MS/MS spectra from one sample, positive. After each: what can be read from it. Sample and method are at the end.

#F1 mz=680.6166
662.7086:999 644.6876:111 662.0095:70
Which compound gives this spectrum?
Ion formula C42H82NO5+; adduct and structure open. A better scan would help confirm this. Some main peaks are unassigned, so the spectrum may be mixed. Eluted at 1371 s.

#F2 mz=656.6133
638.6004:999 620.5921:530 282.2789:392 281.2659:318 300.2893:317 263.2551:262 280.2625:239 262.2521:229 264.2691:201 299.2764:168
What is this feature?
Losses from the precursor: 2 H2O to 620.5921. Eluted at 1401 s.

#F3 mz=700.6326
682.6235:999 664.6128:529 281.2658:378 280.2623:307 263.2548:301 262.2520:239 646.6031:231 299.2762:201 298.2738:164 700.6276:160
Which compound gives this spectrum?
Ion formula probably C42H84NO6+. The selected precursor is its M+2 isotope peak. Eluted at 1416 s.

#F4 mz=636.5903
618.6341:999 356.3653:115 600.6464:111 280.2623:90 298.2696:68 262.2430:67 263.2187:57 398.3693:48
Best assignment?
Ion formula probably C40H78NO4+. Some main peaks are unassigned, so the spectrum may be mixed. Eluted at 1412 s.

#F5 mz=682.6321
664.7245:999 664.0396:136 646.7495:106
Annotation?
Ion formula C42H84NO5+; adduct and structure open. A better scan would help confirm this. Some main peaks are unassigned, so the spectrum may be mixed. Eluted at 1414 s.

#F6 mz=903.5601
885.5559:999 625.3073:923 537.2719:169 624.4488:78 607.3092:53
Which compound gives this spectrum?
Ion formula probably C55H75N4O7+. A better scan would help confirm this. Eluted at 1374 s.

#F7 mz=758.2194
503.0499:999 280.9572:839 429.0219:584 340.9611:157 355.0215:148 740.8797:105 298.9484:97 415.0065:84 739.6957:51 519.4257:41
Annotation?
Reads as siloxane background ion. A better scan would help confirm this. Confidence 0.93. Eluted at 1391 s.

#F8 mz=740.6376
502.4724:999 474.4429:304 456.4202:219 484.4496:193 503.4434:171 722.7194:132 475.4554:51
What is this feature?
Ion formula C44H86NO7+; adduct and structure open. Class: Glycerolipids. A better scan would help confirm this. Confidence 0.98. Eluted at 1374 s.
Assigned peaks: 474.4429 = C32H58O2+• | 502.4724 = C34H62O2+•

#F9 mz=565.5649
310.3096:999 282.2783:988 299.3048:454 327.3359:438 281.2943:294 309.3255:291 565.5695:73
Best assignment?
[M+H]+ of C36H72N2O2; probably N-[2-(hexadecanoylamino)ethyl]octadecanamide, CCCCCCCCCCCCCCCCCC(=O)NCCNC(=O)CCCCCCCCCCCCCCC or a near isomer. Class: Fatty Acyls. Confidence 0.73. Eluted at 1398 s.
Assigned peaks: 281.2943 = C18H37N2+ | 282.2783 = C18H36NO+ | 299.3048 = C18H39N2O+ | 309.3255 = C20H41N2+ | 310.3096 = C20H40NO+ | 327.3359 = C20H43N2O+ | 565.5695 = precursor
Possible structures for C36H72N2O2 [M+H]+ (probability): N-[2-(hexadecanoylamino)ethyl]octadecanamide, CCCCCCCCCCCCCCCCCC(=O)NCCNC(=O)CCCCCCCCCCCCCCC 73% | something else 27%

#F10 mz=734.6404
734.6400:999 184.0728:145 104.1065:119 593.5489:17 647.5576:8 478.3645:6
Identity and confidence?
A weak lead: PC O-34:0, C42H88NO6P, [M+H]+. Confidence 0.57. Eluted at 1380 s.
Assigned peaks: 104.1065 = C5H14NO+ | 184.0728 = C5H15NO4P+ | 478.3645 = C25H53NO5P+ | 734.6400 = precursor

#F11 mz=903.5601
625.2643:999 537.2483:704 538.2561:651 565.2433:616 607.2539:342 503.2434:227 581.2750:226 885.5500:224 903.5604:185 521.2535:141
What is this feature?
[M+H]+ of C55H74N4O7; a weak lead is C=Cc1c(C)c2cc3nc(c4c5nc(cc6[nH]c(cc1[nH]2)c(C)c6CC)C(C)=C5C(=O)OC4(O)C(=O)OC)C(CCC(=O)OCC=C(C)CCCC(C)CCCC(C)CCCC(C)C)C3C or something close to it. Class: Tetrapyrroles and derivatives. Confidence 0.63. Eluted at 1374 s.
Assigned peaks: 537.2483 = C32H33N4O4+ | 538.2561 = C34H36NO5+ | 565.2433 = C33H33N4O5+ | 581.2750 = C34H37N4O5+ | 607.2539 = C35H35N4O6+ | 625.2643 = C35H37N4O7+ | 885.5500 = C55H73N4O6+ loss of H2O | 903.5604 = precursor
Possible structures for C55H74N4O7 [M+H]+ (probability): C=Cc1c(C)c2cc3nc(c4c5nc(cc6[nH]c(cc1[nH]2)c(C)c6CC)C(C)=C5C(=O)OC4(O)C(=O)OC)C(CCC(=O)OCC=C(C)CCCC(C)CCCC(C)CCCC(C)C)C3C 63% | something else 37%

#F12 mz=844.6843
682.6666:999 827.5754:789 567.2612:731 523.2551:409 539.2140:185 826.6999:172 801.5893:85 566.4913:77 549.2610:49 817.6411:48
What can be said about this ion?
Ion formula C48H94NO10+; adduct and structure open. A better scan would help confirm this. Some main peaks are unassigned, so the spectrum may be mixed. Eluted at 1413 s.

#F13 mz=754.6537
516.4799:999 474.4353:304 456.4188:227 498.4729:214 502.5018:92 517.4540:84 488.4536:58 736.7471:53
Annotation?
Ion formula C45H88NO7+; adduct and structure open. A better scan would help confirm this. Eluted at 1387 s.

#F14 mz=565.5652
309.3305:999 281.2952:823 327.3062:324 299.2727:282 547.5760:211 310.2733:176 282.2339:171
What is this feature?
Ion formula C36H73N2O2+; adduct and structure open. A better scan would help confirm this. Some main peaks are unassigned, so the spectrum may be mixed. Eluted at 1389 s.

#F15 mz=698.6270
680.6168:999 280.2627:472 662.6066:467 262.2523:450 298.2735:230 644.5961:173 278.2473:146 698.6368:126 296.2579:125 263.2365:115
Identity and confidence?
Ion C42H84NO6+, likely [M+H]+ of C42H83NO6; structure open. Class: Sphingolipids. Confidence 0.99. Eluted at 1412 s.
Assigned peaks: 262.2523 = C18H32N+ | 263.2365 = C18H31O+ | 278.2473 = C18H32NO+ | 280.2627 = C18H34NO+ | 296.2579 = C18H34NO2+ | 298.2735 = C18H36NO2+ | 644.5961 = C42H78NO3+ loss of 3 H2O | 662.6066 = C42H80NO4+ loss of 2 H2O | 680.6168 = C42H82NO5+ loss of H2O

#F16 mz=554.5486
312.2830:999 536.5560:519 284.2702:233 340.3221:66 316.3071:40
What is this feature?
Ion formula C35H72NO3+; adduct and structure open. A better scan would help confirm this. Some main peaks are unassigned, so the spectrum may be mixed. Eluted at 1397 s.

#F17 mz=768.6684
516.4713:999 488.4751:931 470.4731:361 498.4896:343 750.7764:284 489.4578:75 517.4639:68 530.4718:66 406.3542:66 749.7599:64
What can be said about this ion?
Ion formula C46H90NO7+; adduct and structure open. A better scan would help confirm this. Eluted at 1408 s.

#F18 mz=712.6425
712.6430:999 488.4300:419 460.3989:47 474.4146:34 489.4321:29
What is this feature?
Ion formula probably C43H86NO6+. Confidence 0.52. Eluted at 1375 s.
Assigned peaks: 460.3989 = C26H54NO5+ | 474.4146 = C27H56NO5+ | 488.4300 = C28H58NO5+ | 712.6430 = precursor

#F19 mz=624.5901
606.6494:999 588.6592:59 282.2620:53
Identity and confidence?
Ion formula probably C39H78NO4+. Eluted at 1408 s.

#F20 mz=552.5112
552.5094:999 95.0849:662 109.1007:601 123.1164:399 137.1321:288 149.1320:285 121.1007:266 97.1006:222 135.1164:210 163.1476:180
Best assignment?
Formula candidates: C38H66NO+ (83% of fragment height). Top candidate: [M+H]+ of C38H65NO. If C38H66NO+: assigned ions: 163.1476 C12H19+, 149.1320 C11H17+, 137.1321 C10H17+, 135.1164 C10H15+, 123.1164 C9H15+, 121.1007 C9H13+, 109.1007 C8H13+, 97.1006 C7H13+, 95.0849 C7H11+. Eluted at 1397 s.

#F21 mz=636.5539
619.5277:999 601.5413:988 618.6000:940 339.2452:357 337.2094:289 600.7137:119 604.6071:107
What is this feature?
Ion formula probably C39H74NO5+. Confidence 0.76. Eluted at 1376 s.
Assigned peaks: 601.5413 = C39H71NO3+• | 619.5277 = C39H71O5+ loss of NH3

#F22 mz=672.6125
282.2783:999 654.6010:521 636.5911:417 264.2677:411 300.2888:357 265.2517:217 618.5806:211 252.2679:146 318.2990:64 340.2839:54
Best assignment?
A weak lead: Cer 40:0;O5, C40H81NO6, [M+H]+. Confidence 0.68. Eluted at 1389 s.
Assigned peaks: 252.2679 = C17H34N+ | 264.2677 = C18H34N+ | 265.2517 = C18H33O+ | 282.2783 = C18H36NO+ | 300.2888 = C18H38NO2+ | 318.2990 = C18H40NO3+ | 340.2839 = C20H38NO3+ | 618.5806 = C40H76NO3+ loss of 3 H2O | 636.5911 = C40H78NO4+ loss of 2 H2O | 654.6010 = C40H80NO5+ loss of H2O

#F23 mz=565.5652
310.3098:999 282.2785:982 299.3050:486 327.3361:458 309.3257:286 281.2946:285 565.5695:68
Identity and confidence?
[M+H]+ of C36H72N2O2; probably N-[2-(hexadecanoylamino)ethyl]octadecanamide, CCCCCCCCCCCCCCCCCC(=O)NCCNC(=O)CCCCCCCCCCCCCCC or a near isomer. Class: Fatty Acyls. Confidence 0.73. Eluted at 1389 s.
Assigned peaks: 281.2946 = C18H37N2+ | 282.2785 = C18H36NO+ | 299.3050 = C18H39N2O+ | 309.3257 = C20H41N2+ | 310.3098 = C20H40NO+ | 327.3361 = C20H43N2O+ | 565.5695 = precursor
Possible structures for C36H72N2O2 [M+H]+ (probability): N-[2-(hexadecanoylamino)ethyl]octadecanamide, CCCCCCCCCCCCCCCCCC(=O)NCCNC(=O)CCCCCCCCCCCCCCC 73% | something else 27%

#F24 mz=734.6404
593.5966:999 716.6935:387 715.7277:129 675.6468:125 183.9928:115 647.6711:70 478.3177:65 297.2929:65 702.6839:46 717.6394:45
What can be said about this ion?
Ion formula probably C42H89NO6P+. A better scan would help confirm this. Eluted at 1380 s.

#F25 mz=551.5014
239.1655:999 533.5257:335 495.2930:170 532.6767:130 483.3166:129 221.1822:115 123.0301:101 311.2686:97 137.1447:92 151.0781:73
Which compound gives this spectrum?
Ion formula C35H67O4+; adduct and structure open. A better scan would help confirm this. Eluted at 1410 s.

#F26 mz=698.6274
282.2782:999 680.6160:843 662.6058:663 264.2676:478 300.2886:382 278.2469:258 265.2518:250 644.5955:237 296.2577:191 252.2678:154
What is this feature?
Ion C42H84NO6+, likely [M+H]+ of C42H83NO6; structure open. Class: Sphingolipids. Confidence 0.96. Eluted at 1380 s.
Assigned peaks: 252.2678 = C17H34N+ | 264.2676 = C18H34N+ | 265.2518 = C18H33O+ | 278.2469 = C18H32NO+ | 282.2782 = C18H36NO+ | 296.2577 = C18H34NO2+ | 300.2886 = C18H38NO2+ | 644.5955 = C42H78NO3+ loss of 3 H2O | 662.6058 = C42H80NO4+ loss of 2 H2O | 680.6160 = C42H82NO5+ loss of H2O

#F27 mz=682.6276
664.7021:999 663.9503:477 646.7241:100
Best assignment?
Reads as inorganic or metal-containing ion. Confidence 0.65. Eluted at 1401 s.

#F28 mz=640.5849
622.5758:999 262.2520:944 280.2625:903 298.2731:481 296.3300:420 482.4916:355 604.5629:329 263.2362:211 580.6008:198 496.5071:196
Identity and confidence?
A weak lead: Cer 39:1;O4, C39H77NO5, [M+H]+. Confidence 0.58. Eluted at 1378 s.
Assigned peaks: 262.2520 = C18H32N+ | 263.2362 = C18H31O+ | 280.2625 = C18H34NO+ | 296.3300 = C20H42N+ | 298.2731 = C18H36NO2+ | 482.4916 = C31H64NO2+ | 496.5071 = C32H66NO2+ | 604.5629 = C39H74NO3+ loss of 2 H2O | 622.5758 = C39H76NO4+ loss of H2O

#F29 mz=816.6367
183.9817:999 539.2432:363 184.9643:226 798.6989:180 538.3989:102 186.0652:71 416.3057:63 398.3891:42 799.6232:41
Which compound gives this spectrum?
Ion formula probably C46H89NO8P+. The selected precursor is its M+2 isotope peak. Eluted at 1382 s.

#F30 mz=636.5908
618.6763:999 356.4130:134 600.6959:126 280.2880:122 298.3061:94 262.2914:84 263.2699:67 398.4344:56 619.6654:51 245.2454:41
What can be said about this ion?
Ion formula C40H78NO4+; adduct and structure open. A better scan would help confirm this. Some main peaks are unassigned, so the spectrum may be mixed. Eluted at 1402 s.

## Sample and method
Source given for the study: soil microbial community
Instrument: LTQ Orbitrap Velos Pro
Study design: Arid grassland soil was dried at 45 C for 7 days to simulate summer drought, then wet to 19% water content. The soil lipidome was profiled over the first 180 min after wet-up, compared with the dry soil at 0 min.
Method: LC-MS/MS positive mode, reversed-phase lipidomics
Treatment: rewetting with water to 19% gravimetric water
Material: arid grassland soil
Time: 90 min after wet-up
Study: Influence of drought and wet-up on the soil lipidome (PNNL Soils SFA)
